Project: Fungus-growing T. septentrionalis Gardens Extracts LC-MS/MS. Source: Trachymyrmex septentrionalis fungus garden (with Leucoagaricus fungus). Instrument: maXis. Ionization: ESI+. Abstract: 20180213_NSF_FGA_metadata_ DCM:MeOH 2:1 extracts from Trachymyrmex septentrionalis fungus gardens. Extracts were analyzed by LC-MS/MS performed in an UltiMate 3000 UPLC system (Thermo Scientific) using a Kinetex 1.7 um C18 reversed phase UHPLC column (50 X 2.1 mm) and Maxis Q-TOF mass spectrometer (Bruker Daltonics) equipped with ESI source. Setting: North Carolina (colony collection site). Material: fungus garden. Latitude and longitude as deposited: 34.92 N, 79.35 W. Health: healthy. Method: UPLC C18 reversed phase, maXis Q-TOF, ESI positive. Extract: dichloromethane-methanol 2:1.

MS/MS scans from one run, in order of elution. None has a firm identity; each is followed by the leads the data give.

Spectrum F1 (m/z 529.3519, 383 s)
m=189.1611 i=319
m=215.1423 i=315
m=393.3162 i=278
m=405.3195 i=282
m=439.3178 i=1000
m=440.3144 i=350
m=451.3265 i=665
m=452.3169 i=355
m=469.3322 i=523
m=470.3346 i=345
Ion formula probably C32H49O6+.

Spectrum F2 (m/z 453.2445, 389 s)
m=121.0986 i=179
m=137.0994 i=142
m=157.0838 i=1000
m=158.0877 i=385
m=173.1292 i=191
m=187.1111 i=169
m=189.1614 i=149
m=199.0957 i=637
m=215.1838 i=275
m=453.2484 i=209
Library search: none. Formula: undetermined.

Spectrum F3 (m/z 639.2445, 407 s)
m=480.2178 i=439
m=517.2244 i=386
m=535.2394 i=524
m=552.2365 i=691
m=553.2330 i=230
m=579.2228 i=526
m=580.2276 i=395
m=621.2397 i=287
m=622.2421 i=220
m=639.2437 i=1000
C35H35N4O8+; most likely C35H34N4O8 as [M+H]+. No structure assigned. Likely class: Tetrapyrroles and derivatives.
Peaks: 480.2178 = C31H30NO4+ | 535.2394 = C34H33NO5+• | 579.2228 = C33H31N4O6+ (loss of C2H4O2) | 580.2276 = C33H32N4O6+• | 621.2397 = C35H33N4O7+ (loss of H2O) | 622.2421 = C35H34N4O7+• | 639.2437 = C35H35N4O8+ (precursor)

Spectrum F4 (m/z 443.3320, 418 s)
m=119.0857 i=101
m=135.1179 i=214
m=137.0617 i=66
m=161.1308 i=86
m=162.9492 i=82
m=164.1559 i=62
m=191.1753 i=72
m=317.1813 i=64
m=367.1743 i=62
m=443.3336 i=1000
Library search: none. Formula: undetermined. By mass alone: 135.1179 C10H15+, 119.0857 C9H11+.

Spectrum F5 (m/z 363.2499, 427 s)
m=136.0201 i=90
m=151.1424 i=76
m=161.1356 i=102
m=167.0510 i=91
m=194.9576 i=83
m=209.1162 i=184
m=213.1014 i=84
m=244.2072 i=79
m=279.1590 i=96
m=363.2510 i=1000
Ion formula probably C20H36NaO4+.

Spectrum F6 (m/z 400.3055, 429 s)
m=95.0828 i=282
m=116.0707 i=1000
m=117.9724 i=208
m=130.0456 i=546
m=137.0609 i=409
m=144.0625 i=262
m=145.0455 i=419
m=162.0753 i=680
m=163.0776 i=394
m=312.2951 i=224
Ion formula probably C22H42NO5+. Much of the strong signal is not assigned to this ion.

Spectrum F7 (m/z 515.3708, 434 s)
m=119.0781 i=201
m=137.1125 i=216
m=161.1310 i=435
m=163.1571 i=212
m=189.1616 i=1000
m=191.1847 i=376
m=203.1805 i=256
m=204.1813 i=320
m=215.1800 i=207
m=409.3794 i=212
Ion formula probably C30H52NaO5+.
Peaks: 203.1805 = C15H23+ | 215.1800 = C16H23+

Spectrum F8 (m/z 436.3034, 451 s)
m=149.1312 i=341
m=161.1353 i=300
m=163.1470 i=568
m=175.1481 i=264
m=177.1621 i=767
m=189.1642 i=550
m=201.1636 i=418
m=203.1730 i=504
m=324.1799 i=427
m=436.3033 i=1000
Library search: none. Formula: undetermined.

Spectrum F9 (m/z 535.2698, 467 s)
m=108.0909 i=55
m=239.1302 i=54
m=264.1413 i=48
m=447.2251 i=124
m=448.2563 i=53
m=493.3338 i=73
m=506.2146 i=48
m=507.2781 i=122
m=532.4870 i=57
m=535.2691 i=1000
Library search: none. Formula: undetermined. Losses from the precursor: CO to 507.2781.

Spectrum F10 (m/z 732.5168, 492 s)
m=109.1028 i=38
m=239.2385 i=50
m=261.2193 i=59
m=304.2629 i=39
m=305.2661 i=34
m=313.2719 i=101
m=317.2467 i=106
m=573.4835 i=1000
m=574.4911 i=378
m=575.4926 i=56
Ion formula probably C39H75NO9P+.
Peaks: 239.2385 = C16H31O+ | 313.2719 = C19H37O3+ | 317.2467 = C21H33O2+

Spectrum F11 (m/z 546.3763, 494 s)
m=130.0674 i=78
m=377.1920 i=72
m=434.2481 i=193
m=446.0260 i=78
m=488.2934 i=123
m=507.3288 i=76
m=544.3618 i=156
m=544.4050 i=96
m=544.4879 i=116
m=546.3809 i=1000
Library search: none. Formula: undetermined.

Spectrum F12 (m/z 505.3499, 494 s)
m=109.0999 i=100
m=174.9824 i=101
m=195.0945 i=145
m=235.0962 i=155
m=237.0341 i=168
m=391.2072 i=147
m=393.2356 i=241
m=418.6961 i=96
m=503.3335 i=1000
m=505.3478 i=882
Ion formula probably C28H50NaO6+.

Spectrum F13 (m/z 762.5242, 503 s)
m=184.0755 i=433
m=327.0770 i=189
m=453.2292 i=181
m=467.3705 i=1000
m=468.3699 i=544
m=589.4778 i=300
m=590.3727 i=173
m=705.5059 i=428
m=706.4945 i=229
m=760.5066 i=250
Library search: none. Formula: undetermined.

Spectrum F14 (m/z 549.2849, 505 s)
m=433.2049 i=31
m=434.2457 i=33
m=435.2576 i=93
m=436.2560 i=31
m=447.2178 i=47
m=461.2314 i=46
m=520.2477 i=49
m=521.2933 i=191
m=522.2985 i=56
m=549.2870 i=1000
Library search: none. Formula: undetermined. Losses from the precursor: CO to 521.2933.

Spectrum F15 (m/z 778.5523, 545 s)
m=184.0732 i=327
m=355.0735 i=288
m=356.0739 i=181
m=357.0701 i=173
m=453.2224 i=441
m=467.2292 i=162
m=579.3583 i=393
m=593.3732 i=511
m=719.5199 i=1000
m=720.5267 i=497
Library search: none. Formula: undetermined.

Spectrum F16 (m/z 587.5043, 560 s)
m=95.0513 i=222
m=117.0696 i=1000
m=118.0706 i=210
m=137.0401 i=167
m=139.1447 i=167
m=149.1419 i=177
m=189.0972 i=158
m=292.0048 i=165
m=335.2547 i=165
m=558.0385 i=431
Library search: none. Formula: undetermined. By mass alone: 117.0696 C9H9+.

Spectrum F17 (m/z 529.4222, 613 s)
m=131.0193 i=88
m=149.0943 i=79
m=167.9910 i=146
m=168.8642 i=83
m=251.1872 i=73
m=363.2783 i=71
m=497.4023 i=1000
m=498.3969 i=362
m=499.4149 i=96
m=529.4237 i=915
Ion formula probably C32H58NaO4+. Much of the strong signal is not assigned to this ion.

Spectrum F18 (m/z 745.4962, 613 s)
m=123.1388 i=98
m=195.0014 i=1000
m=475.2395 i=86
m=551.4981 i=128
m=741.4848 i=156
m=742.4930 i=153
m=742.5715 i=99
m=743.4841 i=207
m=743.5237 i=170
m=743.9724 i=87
Ion formula probably C38H75NaO10P+.

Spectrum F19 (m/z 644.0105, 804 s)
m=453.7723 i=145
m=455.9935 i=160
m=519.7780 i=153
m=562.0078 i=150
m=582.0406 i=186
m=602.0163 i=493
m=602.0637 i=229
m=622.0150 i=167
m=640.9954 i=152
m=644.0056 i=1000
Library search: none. Formula: undetermined.
